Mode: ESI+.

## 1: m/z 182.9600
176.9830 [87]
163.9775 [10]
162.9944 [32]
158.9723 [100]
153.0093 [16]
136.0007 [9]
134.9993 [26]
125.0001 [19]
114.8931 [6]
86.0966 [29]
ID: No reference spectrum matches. Formula: undetermined. Elutes at 0.2 min.

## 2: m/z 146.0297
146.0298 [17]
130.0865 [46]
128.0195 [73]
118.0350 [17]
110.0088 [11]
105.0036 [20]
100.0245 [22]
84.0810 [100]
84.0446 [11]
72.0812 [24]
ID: Reads as magnesium adduct ion (MgC3H8NO4+). Elutes at 0.2 min.

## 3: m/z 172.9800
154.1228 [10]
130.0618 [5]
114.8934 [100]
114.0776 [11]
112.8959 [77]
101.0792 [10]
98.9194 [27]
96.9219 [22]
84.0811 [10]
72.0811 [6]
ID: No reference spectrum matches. Formula: undetermined. Elutes at 0.2 min.

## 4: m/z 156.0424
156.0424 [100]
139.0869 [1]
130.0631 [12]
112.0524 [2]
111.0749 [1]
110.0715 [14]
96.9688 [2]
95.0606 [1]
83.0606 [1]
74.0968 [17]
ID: Reads as inorganic or metal-containing ion. A better scan would help confirm this. Elutes at 0.2 min.

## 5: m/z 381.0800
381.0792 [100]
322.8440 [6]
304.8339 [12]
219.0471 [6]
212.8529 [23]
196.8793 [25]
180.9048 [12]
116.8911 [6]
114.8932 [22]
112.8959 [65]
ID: Reads as inorganic or metal-containing ion. Elutes at 0.3 min.

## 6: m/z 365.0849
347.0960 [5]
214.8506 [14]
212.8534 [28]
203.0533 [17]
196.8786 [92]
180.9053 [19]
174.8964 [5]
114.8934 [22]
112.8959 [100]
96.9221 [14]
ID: Best ion formula, uncertain: C15H18NaO9+. A better scan would help confirm this. Elutes at 0.3 min.

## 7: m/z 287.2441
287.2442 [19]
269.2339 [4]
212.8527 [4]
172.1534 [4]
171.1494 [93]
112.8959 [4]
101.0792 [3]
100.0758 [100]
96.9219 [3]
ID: [M+H]+ of C14H30N4O2, probably N1,N12-Diacetylspermine, CC(=O)NCCCNCCCCNCCCNC(C)=O. Elutes at 0.3 min.
Fragment ions: 100.0758 = C5H10NO+ from *CCCNC(C)=O; 171.1494 = C9H19N2O+ from *CCCCNCCCNC(C)=O; 269.2339 = C14H29N4O+ (loss of H2O); 287.2442 = C14H31N4O2+ precursor
Chance of each structure for C14H30N4O2 [M+H]+: N1,N12-Diacetylspermine, CC(=O)NCCCNCCCCNCCCNC(C)=O: 73%; other: 27%

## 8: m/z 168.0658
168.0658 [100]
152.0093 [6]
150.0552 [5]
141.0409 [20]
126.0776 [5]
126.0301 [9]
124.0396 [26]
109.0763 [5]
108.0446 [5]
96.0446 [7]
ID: The ion is C8H10NO3+. A better scan would help confirm this. Elutes at 0.3 min.

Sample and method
Species: Homo sapiens
Mass spectrometer: Q Exactive
Run details: time: 12:00 h; extract: 80% methanol; material: saliva
Dataset: SEED - Saliva Dataset
